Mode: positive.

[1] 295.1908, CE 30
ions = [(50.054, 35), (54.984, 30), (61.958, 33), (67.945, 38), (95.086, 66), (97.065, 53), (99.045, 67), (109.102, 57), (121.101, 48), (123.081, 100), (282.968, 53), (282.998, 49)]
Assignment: Best ion formula, uncertain: C17H27O4+. The spectrum may be mixed. Eluted at 270 s.
Possible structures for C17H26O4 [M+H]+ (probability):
  Phytuberin, CC(=O)OC(C)(C)C1CCC2(C)COC3(C)C=COC23C1: 16%
  not listed: 84%
Assigned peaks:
  m/z 123.081 C8H11O+
  m/z 121.101 C9H13+
  m/z 109.102 C8H13+
  m/z 99.045 C5H7O2+
  m/z 97.065 C6H9O+
  m/z 95.086 C7H11+

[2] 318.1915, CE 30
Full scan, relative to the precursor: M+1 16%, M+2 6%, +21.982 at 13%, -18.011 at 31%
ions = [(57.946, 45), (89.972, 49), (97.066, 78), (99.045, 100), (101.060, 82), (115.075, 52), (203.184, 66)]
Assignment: Best ion formula, uncertain: C15H28NO6+. Eluted at 271 s.
Possible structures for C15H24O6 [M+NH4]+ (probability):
  C=CC(=O)OCCOCC(C)(C)COCCOC(=O)C=C: 12%
  not listed: 88%
Assigned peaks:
  m/z 115.075 C6H11O2+
  m/z 101.060 C5H9O2+
  m/z 99.045 C5H7O2+
  m/z 97.066 C6H9O+

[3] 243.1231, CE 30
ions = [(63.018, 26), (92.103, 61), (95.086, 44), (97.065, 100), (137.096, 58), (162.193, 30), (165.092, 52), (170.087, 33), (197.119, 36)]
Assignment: Best ion formula, uncertain: C12H19O5+. The spectrum may be mixed. Eluted at 271 s.
Possible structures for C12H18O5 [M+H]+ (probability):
  3-[(1R)-1-methoxycarbonyl-2-oxocyclohexyl]butanoic acid, COC(=O)C1(C(C)CC(=O)O)CCCCC1=O: 14%
  not listed: 86%
Assigned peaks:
  m/z 197.119 C11H17O3+ loss of CH2O2
  m/z 165.092 C10H13O2+ loss of C2H6O3
  m/z 137.096 C9H13O+
  m/z 97.065 C6H9O+
  m/z 95.086 C7H11+

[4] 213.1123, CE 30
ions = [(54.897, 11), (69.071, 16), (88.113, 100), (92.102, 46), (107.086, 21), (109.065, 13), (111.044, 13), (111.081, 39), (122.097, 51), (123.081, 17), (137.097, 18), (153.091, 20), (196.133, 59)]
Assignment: Best ion formula, uncertain: C11H17O4+. The call may need more than this one scan. Much of the strong signal is not assigned to this ion. The spectrum may be mixed. Eluted at 272 s.

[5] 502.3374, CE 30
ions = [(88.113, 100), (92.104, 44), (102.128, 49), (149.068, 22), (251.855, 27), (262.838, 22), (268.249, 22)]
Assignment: Low-mass fragments fit 102.128 C6H16N+, 88.113 C5H14N+. The spectrum may be mixed. Eluted at 274 s.

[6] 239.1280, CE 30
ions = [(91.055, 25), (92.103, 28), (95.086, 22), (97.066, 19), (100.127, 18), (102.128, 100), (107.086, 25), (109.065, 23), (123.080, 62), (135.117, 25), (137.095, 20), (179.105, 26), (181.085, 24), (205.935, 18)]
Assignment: Composition C13H19O4+; not identified further. May be an in-source fragment. The spectrum may be mixed. Eluted at 275 s.

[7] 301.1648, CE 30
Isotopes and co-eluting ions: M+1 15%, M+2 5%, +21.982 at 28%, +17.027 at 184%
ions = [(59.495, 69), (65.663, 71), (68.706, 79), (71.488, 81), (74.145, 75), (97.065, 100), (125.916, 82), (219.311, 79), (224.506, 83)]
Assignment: Best ion formula, uncertain: C15H25O6+. This ion alone may not settle the call. Much of the strong signal is not assigned to this ion. Eluted at 275 s.

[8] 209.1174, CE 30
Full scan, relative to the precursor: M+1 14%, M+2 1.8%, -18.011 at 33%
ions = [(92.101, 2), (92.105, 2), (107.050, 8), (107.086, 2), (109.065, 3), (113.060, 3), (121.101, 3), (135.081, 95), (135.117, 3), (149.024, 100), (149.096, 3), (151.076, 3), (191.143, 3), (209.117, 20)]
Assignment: Composition C12H17O3+; not identified further. May be an in-source fragment. Eluted at 277 s.

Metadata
Sample origin: Homo sapiens
Mass spectrometer: Thermo Q Exactive Orbitrap
Extract: methanol
Strain: A375
Material: melanoma cells
Method: positive ion mode, C18 reversed phase
This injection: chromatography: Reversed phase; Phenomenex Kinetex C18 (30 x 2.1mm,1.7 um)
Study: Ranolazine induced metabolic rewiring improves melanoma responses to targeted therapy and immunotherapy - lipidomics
